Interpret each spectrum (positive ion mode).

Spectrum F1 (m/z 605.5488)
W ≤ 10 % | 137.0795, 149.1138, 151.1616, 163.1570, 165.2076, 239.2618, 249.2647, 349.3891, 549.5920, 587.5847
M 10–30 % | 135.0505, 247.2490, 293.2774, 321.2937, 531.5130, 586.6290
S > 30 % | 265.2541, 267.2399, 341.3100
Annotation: Ion formula probably C39H73O4+. Eluted at 24.2 min.

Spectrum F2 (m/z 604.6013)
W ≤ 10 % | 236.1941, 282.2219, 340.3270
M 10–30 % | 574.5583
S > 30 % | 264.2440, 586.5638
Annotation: The ion is C40H78NO2+. A better scan would help confirm this. Eluted at 24.4 min.
Assigned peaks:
574.5583 C38H72NO2+

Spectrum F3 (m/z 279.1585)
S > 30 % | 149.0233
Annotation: C16H23O4+; most likely C16H22O4 as [M+H]+. No structure assigned. Eluted at 23.8 min.
Assigned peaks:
149.0233 C8H5O3+
Structure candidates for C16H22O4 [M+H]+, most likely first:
Dibutyl phthalate, CCCCOC(=O)c1ccccc1C(=O)OCCCC (0.27)
Diisobutyl phthalate, CC(C)COC(=O)c1ccccc1C(=O)OCC(C)C (0.06)
Octyl hydrogen phthalate, CCCCCCCCOC(=O)c1ccccc1C(=O)O (0.05)
not listed (0.62)

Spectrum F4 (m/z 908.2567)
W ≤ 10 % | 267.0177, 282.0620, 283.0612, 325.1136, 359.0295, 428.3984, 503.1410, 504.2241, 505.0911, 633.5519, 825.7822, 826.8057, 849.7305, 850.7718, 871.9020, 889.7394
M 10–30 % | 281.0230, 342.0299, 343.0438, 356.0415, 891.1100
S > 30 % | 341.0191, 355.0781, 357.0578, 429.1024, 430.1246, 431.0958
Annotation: Reads as siloxane background ion. A better scan would help confirm this. Eluted at 24.1 min.

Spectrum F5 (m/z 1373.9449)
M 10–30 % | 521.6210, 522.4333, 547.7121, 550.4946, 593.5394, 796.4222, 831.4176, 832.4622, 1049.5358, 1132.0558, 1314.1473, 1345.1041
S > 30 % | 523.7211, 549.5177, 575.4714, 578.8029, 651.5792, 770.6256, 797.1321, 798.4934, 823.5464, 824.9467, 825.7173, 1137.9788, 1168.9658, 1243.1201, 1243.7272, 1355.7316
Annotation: Ion formula probably C75H139O17P2+. Another ion of the same compound would help confirm this. Some main peaks are unassigned, so the spectrum may be mixed. Eluted at 24.5 min.

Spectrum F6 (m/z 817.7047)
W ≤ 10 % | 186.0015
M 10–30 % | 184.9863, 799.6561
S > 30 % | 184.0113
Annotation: Ion formula probably C47H96N2O6P+. What was isolated is the M+2 isotope of that ion. Eluted at 24.1 min.

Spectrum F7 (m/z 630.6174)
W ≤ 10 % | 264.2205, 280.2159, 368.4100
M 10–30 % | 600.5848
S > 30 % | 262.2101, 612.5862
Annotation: Tentatively the lipid Cer 42:2;O2 (C42H81NO3, [M+H-H2O]+). A better scan would help confirm this. Eluted at 24.6 min.
Assigned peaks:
600.5848 C41H76O2+•
612.5862 C42H76O2+•

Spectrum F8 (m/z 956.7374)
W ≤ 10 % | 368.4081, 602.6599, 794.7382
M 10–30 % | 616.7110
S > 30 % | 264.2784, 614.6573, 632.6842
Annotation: Tentatively the lipid Hex2Cer 42:1;O2 (C54H103NO13, [M+H-H2O]+). A better scan would help confirm this. Eluted at 24.0 min.
Assigned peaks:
602.6599 C42H84N+
614.6573 C43H84N+

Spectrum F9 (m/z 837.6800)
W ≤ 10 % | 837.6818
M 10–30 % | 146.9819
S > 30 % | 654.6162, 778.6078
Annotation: Likely the lipid SM 42:1;O2 (C47H95N2O6P, [M+Na]+). Eluted at 24.1 min.
Assigned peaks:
146.9819 C2H5NaO4P+
778.6078 C44H86NNaO6P+
837.6818 C47H95N2NaO6P+ (precursor)

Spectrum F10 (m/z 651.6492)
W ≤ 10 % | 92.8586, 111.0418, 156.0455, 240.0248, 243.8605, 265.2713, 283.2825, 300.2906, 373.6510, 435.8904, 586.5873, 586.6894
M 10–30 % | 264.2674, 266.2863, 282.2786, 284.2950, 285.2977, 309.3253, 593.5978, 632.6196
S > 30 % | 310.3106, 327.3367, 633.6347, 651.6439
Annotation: Reads as inorganic or metal-containing ion. A better scan would help confirm this. Eluted at 23.8 min.

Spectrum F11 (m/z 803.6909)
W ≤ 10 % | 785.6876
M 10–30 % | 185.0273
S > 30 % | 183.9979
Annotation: Ion formula probably C46H94N2O6P+. What was isolated is the M+2 isotope of that ion. Eluted at 23.9 min.

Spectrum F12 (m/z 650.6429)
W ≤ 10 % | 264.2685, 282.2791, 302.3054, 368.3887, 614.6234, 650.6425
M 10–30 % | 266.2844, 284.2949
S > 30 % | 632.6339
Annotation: Tentatively the lipid Cer 42:1;O2 (C42H83NO3, [M+H]+). Eluted at 24.8 min.
Assigned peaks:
264.2685 C18H34N+
266.2844 C18H36N+
282.2791 C18H36NO+
284.2949 C18H38NO+
302.3054 C18H40NO2+
368.3887 C24H50NO+
614.6234 C42H80NO+
632.6339 C42H82NO2+
650.6425 C42H84NO3+ (precursor)

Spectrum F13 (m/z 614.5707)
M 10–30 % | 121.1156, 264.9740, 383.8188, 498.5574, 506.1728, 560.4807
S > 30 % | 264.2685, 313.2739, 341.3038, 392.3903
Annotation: Ion formula probably C37H76NO5+. Class: Glycerolipids. Eluted at 24.1 min.
Assigned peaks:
264.2685 C18H34N+
313.2739 C19H37O3+
341.3038 C21H41O3+

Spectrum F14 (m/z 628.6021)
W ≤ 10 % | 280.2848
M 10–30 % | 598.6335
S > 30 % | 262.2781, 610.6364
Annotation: The ion is C42H78NO2+. A better scan would help confirm this. Some main peaks are unassigned, so the spectrum may be mixed. Eluted at 23.8 min.

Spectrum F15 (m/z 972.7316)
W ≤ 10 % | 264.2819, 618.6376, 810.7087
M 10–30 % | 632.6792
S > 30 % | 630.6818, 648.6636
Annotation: Ion formula probably C54H102NO13+. A better scan would help confirm this. Eluted at 23.7 min.

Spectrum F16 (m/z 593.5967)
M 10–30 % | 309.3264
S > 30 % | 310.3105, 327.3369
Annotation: [M+H]+ of C38H76N2O2; probably CCCCCCCCCCCCCCCCCC(=O)NCCNC(=O)CCCCCCCCCCCCCCCCC or a near isomer. Eluted at 23.9 min.
Assigned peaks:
309.3264 C20H41N2+
310.3105 C20H40NO+
327.3369 C20H43N2O+
Structure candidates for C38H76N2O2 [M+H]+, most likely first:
CCCCCCCCCCCCCCCCCC(=O)NCCNC(=O)CCCCCCCCCCCCCCCCC (0.75)
not listed (0.25)

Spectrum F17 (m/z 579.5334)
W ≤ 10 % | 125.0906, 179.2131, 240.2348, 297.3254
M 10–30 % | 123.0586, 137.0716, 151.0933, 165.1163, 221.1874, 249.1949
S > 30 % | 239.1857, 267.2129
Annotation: The ion is C37H71O4+. A better scan would help confirm this. Eluted at 24.1 min.

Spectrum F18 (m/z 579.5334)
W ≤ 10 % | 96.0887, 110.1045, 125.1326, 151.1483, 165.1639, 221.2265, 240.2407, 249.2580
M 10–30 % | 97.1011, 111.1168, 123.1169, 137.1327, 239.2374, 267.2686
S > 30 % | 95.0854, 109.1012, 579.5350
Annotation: Ion formula probably C37H71O4+. Eluted at 24.1 min.
Assigned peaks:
95.0854 C7H11+
97.1011 C7H13+
109.1012 C8H13+
111.1168 C8H15+
123.1169 C9H15+
125.1326 C9H17+
137.1327 C10H17+
151.1483 C11H19+
165.1639 C12H21+
221.2265 C16H29+
239.2374 C16H31O+
249.2580 C18H33+
267.2686 C18H35O+
579.5350 C37H71O4+ (precursor)

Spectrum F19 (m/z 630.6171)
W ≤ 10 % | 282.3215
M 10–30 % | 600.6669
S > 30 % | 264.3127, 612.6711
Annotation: The ion is C42H80NO2+. A better scan would help confirm this. Some main peaks are unassigned, so the spectrum may be mixed. Eluted at 24.3 min.

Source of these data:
Sample origin: Homo sapiens
MS platform: LTQ Orbitrap Velos
Sample: strain: Huh7 cell line; material: cultured cells (lipid extract); treatment: Zika virus infection; time: 48 h post infection; method: positive ion mode lipidomics, LC-MS/MS
Data set: A global lipid map defines a network essential for Zika virus replication
Accession: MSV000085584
